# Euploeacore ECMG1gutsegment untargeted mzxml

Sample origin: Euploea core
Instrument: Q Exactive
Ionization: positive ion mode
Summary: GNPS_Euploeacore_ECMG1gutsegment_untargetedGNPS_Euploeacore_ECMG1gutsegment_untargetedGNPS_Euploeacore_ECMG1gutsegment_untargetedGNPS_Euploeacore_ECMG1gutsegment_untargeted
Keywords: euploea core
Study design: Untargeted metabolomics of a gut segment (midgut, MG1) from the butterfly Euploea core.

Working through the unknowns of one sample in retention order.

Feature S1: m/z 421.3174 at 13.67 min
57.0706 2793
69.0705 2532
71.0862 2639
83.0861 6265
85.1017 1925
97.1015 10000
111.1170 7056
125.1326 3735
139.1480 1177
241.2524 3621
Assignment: Candidate ion formulas, none certain: C23H41N4O3+, score 0.56; C22H45O7+, score 0.43. If right, neutral C23H40N4O3, [M+H]+. Under C23H41N4O3+: fragments: 241.2524 C16H33O+, 139.1480 C10H19+, 125.1326 C9H17+, 111.1170 C8H15+, 97.1015 C7H13+, 85.1017 C6H13+, 83.0861 C6H11+, 71.0862 C5H11+, 69.0705 C5H9+, 57.0706 C4H9+.

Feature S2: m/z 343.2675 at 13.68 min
77.0059 1202 C2H5OS+
81.0705 1155 C6H9+
83.0861 1161 C6H11+
95.0163 6685 C2H7O2S+
95.0859 2246 C7H11+
109.1013 1414 C8H13+
118.0320 1913
287.2034 1381 C16H31O2S+ (C4H8 lost)
325.2554 10000 C20H37OS+ (H2O lost)
343.2658 2289 C20H39O2S+ (precursor)
Assignment: C20H39O2S+; most likely C20H38O2S as [M+H]+. No structure assigned. (p = 0.74).
Chance of each structure for C20H38O2S [M+H]+: 0.18 CCCCCC=CCC=CCCCCCCCCS(=O)CCO (in silico); 0.82 other

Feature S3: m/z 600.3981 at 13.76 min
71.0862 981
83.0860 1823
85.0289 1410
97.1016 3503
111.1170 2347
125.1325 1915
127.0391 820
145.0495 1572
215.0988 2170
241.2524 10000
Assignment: Low-mass fragments fit 127.0391 C6H7O3+, 125.1325 C9H17+, 111.1170 C8H15+, 97.1016 C7H13+, 85.0289 C4H5O2+, 83.0860 C6H11+, 71.0862 C5H11+.

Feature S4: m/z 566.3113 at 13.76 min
86.0969 541 C5H12N+
104.1073 8003 C5H14NO+
184.0732 10000 C5H15NO4P+
534.2820 395
548.2976 712 C26H47NO9P+ (H2O lost)
566.3088 2693 C26H49NO10P+ (precursor)
Assignment: Tentative composition C26H49NO10P+. (p = 0.63)

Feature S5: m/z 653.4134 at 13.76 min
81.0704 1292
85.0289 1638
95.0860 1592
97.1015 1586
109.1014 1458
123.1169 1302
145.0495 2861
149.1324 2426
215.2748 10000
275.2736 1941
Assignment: Low-mass fragments fit 149.1324 C11H17+, 123.1169 C9H15+, 109.1014 C8H13+, 97.1015 C7H13+, 95.0860 C7H11+, 85.0289 C4H5O2+, 81.0704 C6H9+.

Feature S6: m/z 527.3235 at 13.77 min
85.0289 655 C4H5O2+
85.0654 964 C5H9O+
217.8655 2280
291.1951 1798 C18H27O3+
305.2112 1016 C19H29O3+
307.2266 834 C19H31O3+
329.2476 996 C22H33O2+ (C6H14O7 lost)
347.2578 10000 C22H35O3+ (C6H12O6 lost)
349.2733 1135 C22H37O3+ (C6H10O6 lost)
365.2682 3015 C22H37O4+ (C6H10O5 lost)
Assignment: Tentative composition C28H47O9+. (p = 0.57)

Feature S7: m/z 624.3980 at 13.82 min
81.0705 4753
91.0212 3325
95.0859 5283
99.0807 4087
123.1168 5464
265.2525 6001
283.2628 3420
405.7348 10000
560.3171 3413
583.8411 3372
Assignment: Low-mass fragments fit 123.1168 C9H15+, 99.0807 C6H11O+, 95.0859 C7H11+, 81.0705 C6H9+.

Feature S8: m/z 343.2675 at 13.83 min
77.0060 1066 C2H5OS+
81.0705 1525 C6H9+
83.0861 1133 C6H11+
95.0163 6387 C2H7O2S+
95.0859 2150 C7H11+
109.1013 1317 C8H13+
118.0320 1936
287.2034 1080 C16H31O2S+ (C4H8 lost)
325.2555 10000 C20H37OS+ (H2O lost)
343.2659 2235 C20H39O2S+ (precursor)
Assignment: C20H39O2S+; most likely C20H38O2S as [M+H]+. No structure assigned. (p = 0.75).
Chance of each structure for C20H38O2S [M+H]+: 0.18 CCCCCC=CCC=CCCCCCCCCS(=O)CCO (in silico); 0.82 other

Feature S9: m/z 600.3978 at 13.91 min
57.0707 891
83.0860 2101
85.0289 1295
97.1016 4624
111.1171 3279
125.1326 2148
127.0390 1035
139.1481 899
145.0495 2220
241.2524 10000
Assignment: Low-mass fragments fit 139.1481 C10H19+, 125.1326 C9H17+, 111.1171 C8H15+, 97.1016 C7H13+, 85.0289 C4H5O2+, 83.0860 C6H11+, 57.0707 C4H9+.

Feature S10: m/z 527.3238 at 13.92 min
85.0290 837 C4H5O2+
85.0654 441 C5H9O+
291.1953 2397 C18H27O3+
293.2109 472 C18H29O3+
305.2109 1011 C19H29O3+
307.2267 660 C19H31O3+
329.2475 908 C22H33O2+ (C6H14O7 lost)
347.2579 10000 C22H35O3+ (C6H12O6 lost)
349.2734 939 C22H37O3+ (C6H10O6 lost)
365.2684 3120 C22H37O4+ (C6H10O5 lost)
Assignment: Tentative composition C28H47O9+. (p = 0.57)

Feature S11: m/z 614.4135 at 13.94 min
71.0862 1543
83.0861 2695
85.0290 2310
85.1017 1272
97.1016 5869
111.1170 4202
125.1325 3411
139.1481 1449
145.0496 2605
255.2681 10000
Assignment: Low-mass fragments fit 139.1481 C10H19+, 125.1325 C9H17+, 111.1170 C8H15+, 97.1016 C7H13+, 85.1017 C6H13+, 85.0290 C4H5O2+, 83.0861 C6H11+, 71.0862 C5H11+.

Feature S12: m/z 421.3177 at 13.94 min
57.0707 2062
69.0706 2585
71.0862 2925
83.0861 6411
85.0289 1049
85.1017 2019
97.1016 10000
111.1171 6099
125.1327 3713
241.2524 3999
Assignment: Candidate ion formulas, none certain: C23H41N4O3+, score 0.50; C22H45O7+, score 0.28. Low-mass fragments fit 125.1327 C9H17+, 111.1171 C8H15+, 97.1016 C7H13+, 85.1017 C6H13+, 85.0289 C4H5O2+, 83.0861 C6H11+, 71.0862 C5H11+, 69.0706 C5H9+, 57.0707 C4H9+.

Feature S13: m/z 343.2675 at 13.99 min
81.0704 1324 C6H9+
83.0861 915 C6H11+
95.0163 6001 C2H7O2S+
95.0859 2288 C7H11+
109.1014 1409 C8H13+
118.0320 1884
123.1169 872 C9H15+
307.2451 980 C20H35S+ (2 H2O lost)
325.2555 10000 C20H37OS+ (H2O lost)
343.2658 2048 C20H39O2S+ (precursor)
Assignment: C20H39O2S+; most likely C20H38O2S as [M+H]+. No structure assigned. (p = 0.74).
Chance of each structure for C20H38O2S [M+H]+: 0.18 CCCCCC=CCC=CCCCCCCCCS(=O)CCO (in silico); 0.82 other

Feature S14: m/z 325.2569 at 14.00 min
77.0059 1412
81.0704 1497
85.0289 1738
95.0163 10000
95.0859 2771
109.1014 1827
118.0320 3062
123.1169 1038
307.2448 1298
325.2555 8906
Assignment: Tentative composition C20H37OS+. This ion alone may not settle the call.

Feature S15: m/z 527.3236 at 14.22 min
85.0289 945 C4H5O2+
85.0653 662 C5H9O+
215.0948 944
291.1952 2268 C18H27O3+
305.2109 873 C19H29O3+
307.2267 576 C19H31O3+
329.2472 875 C22H33O2+ (C6H14O7 lost)
347.2578 10000 C22H35O3+ (C6H12O6 lost)
349.2737 759 C22H37O3+ (C6H10O6 lost)
365.2684 4387 C22H37O4+ (C6H10O5 lost)
Assignment: Tentative composition C28H47O9+. (p = 0.57)

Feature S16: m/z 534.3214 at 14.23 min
86.0968 560 C5H12N+
104.1073 5991 C5H14NO+
184.0733 10000 C5H15NO4P+
405.3931 305
405.4274 310
405.4417 318
498.2977 756 C26H45NO6P+ (2 H2O lost)
516.3082 2211 C26H47NO7P+ (H2O lost)
Assignment: Probably PC 18:2, C26H48NO8P, as [M+H]+. (p = 0.86)

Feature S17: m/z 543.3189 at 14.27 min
85.0289 793 C4H5O2+
101.0601 722 C5H9O2+
127.0390 734 C6H7O3+
175.1114 1250 C12H15O+
291.1950 1421 C18H27O3+
317.2473 744 C21H33O2+
327.2318 2429
345.2423 3997 C22H33O3+ (C6H14O7 lost)
363.2525 10000 C22H35O4+ (C6H12O6 lost)
381.2632 7388 C22H37O5+ (C6H10O5 lost)
Assignment: Tentative composition C28H47O10+. A better scan would help confirm this. (p = 0.73)

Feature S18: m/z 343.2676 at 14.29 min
81.0704 1442 C6H9+
95.0163 5174 C2H7O2S+
95.0859 1855 C7H11+
109.1013 1339 C8H13+
118.0320 1861
215.1071 1195
287.2036 1010 C16H31O2S+ (C4H8 lost)
307.2448 962 C20H35S+ (2 H2O lost)
325.2555 10000 C20H37OS+ (H2O lost)
343.2660 1981 C20H39O2S+ (precursor)
Assignment: C20H39O2S+; most likely C20H38O2S as [M+H]+. No structure assigned. (p = 0.74).
Chance of each structure for C20H38O2S [M+H]+: 0.18 CCCCCC=CCC=CCCCCCCCCS(=O)CCO (in silico); 0.82 other

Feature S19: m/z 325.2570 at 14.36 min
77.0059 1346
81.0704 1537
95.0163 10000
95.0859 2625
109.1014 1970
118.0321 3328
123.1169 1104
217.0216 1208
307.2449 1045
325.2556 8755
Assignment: Tentative composition C20H37OS+. This ion alone may not settle the call.

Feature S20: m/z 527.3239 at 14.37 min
85.0289 1008 C4H5O2+
85.0653 801 C5H9O+
291.1952 1947 C18H27O3+
293.2109 754 C18H29O3+
305.2109 916 C19H29O3+
307.2266 659 C19H31O3+
329.2472 820 C22H33O2+ (C6H14O7 lost)
347.2578 10000 C22H35O3+ (C6H12O6 lost)
349.2733 1152 C22H37O3+ (C6H10O6 lost)
365.2684 3870 C22H37O4+ (C6H10O5 lost)
Assignment: Tentative composition C28H47O9+. (p = 0.57)

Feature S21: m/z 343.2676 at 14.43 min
81.0705 1626 C6H9+
95.0163 6094 C2H7O2S+
95.0859 2264 C7H11+
109.1013 1528 C8H13+
118.0320 2118
215.1995 1730
240.2320 6147
287.2035 1263 C16H31O2S+ (C4H8 lost)
325.2555 10000 C20H37OS+ (H2O lost)
343.2661 2327 C20H39O2S+ (precursor)
Assignment: C20H39O2S+; most likely C20H38O2S as [M+H]+. No structure assigned. (p = 0.73).
Chance of each structure for C20H38O2S [M+H]+: 0.18 CCCCCC=CCC=CCCCCCCCCS(=O)CCO (in silico); 0.82 other

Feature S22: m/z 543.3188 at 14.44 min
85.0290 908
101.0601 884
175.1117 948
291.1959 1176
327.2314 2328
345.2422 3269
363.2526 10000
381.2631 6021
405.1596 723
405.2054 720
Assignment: Candidate ion formulas, none certain: C27H48N2O7P+, score 0.08. Low-mass fragments fit 101.0601 C5H9O2+, 85.0290 C4H5O2+.

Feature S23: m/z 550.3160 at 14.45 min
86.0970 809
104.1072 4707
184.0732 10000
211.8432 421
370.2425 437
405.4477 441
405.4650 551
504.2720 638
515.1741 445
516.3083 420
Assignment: Candidate ion formulas, none certain: C26H49NO9P+, score 0.15. Low-mass fragments fit 104.1072 C5H14NO+, 86.0970 C5H12N+.

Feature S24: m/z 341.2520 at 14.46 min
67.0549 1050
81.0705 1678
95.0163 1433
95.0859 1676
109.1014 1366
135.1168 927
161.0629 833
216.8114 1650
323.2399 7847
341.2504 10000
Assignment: Candidate ion formulas, none certain: C20H37O2S+, score 0.35. Low-mass fragments fit 135.1168 C10H15+, 109.1014 C8H13+, 95.0859 C7H11+, 81.0705 C6H9+, 67.0549 C5H7+.

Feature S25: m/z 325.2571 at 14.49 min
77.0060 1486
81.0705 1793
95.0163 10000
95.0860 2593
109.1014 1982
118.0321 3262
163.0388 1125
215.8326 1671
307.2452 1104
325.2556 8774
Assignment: Tentative composition C20H37OS+. This ion alone may not settle the call.

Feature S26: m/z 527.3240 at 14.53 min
85.0290 895 C4H5O2+
85.0654 1595 C5H9O+
216.2297 728
291.1953 1689 C18H27O3+
293.2110 1960 C18H29O3+
307.2265 1384 C19H31O3+
329.2474 818 C22H33O2+ (C6H14O7 lost)
347.2580 10000 C22H35O3+ (C6H12O6 lost)
349.2735 3801 C22H37O3+ (C6H10O6 lost)
365.2685 4453 C22H37O4+ (C6H10O5 lost)
Assignment: Tentative composition C28H47O9+. (p = 0.57)

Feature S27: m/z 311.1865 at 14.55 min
100.1124 943
209.1171 4485 C12H17O3+ (C5H10O2 lost)
237.1120 10000 C13H17O4+ (C4H10O lost)
247.2133 1492
255.1225 1804 C13H19O5+ (C4H8 lost)
265.1797 3467 C16H25O3+ (CH2O2 lost)
293.1742 900 C17H25O4+ (H2O lost)
296.7474 4436
297.2490 1295
311.1841 1127 C17H27O5+ (precursor)
Assignment: Tentative composition C17H27O5+. (p = 0.59)

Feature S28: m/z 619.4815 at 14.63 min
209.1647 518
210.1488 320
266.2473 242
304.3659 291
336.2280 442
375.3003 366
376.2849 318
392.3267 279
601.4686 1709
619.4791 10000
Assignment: Candidate ion formulas, none certain: C35H63N4O5+, score 0.14.

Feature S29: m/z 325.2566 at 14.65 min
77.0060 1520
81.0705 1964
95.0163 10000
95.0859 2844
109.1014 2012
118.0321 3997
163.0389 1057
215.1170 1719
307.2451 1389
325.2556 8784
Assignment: Mass differences fit H2O to 307.2451. Low-mass fragments fit 109.1014 C8H13+, 95.0859 C7H11+, 81.0705 C6H9+.

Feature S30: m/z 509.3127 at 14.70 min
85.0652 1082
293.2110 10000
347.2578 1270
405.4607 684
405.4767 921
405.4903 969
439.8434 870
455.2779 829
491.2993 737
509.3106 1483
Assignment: Candidate ion formulas, none certain: C28H45O8+, score 0.61; C29H41N4O4+, score 0.15. If right, neutral C28H44O8, [M+H]+. Under C28H45O8+: assigned ions: 491.2993 C28H43O7+, 455.2779 C28H39O5+, 347.2578 C22H35O3+, 293.2110 C18H29O3+, 85.0652 C5H9O+.

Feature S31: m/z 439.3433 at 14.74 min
81.0705 6362 C6H9+
83.0861 4082 C6H11+
95.0859 9546 C7H11+
97.1015 3955 C7H13+
109.1014 7065 C8H13+
111.1170 4160 C8H15+
123.1169 5581 C9H15+
137.1324 4937 C10H17+
394.3144 10000
403.3203 5190 C26H43O3+ (2 H2O lost)
Assignment: Tentative composition C26H47O5+. This ion alone may not settle the call. (p = 0.59)

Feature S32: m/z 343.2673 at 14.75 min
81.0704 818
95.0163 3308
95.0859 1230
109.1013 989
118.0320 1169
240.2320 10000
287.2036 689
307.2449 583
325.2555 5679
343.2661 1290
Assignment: C20H39O2S+; most likely C20H38O2S as [M+H]+. No structure assigned.

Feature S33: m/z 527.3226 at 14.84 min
85.0289 1045 C4H5O2+
85.0653 1558 C5H9O+
215.0993 4756
291.1952 1669 C18H27O3+
293.2108 2167 C18H29O3+
305.2108 667 C19H29O3+
307.2270 646 C19H31O3+
347.2578 10000 C22H35O3+ (C6H12O6 lost)
349.2733 3462 C22H37O3+ (C6H10O6 lost)
365.2682 3618 C22H37O4+ (C6H10O5 lost)
Assignment: Tentative composition C28H47O9+. (p = 0.57)

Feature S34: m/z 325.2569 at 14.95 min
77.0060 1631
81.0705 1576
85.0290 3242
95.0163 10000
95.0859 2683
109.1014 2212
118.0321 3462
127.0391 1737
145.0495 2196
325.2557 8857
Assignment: Low-mass fragments fit 109.1014 C8H13+, 95.0859 C7H11+, 85.0290 C4H5O2+, 81.0705 C6H9+.
